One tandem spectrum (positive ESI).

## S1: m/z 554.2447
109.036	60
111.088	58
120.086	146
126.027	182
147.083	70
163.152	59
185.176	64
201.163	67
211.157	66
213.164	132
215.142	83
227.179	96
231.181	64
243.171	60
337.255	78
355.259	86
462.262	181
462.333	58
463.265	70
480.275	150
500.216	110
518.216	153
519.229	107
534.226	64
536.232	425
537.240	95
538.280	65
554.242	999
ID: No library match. Ranked ion formulas (unconfirmed): C31H37N3NaO3S+, score 0.11. Observed at 266 s.

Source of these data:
Species: Mus musculus
Acquired on: maXis
Material: duodenum tissue
Method: C18 reverse phase, ESI positive, maXis impact HD
Extract: methanol-water (7:3)
Genotype: germ free
Title: GF vs. SPF Mouse Duodenum
Repository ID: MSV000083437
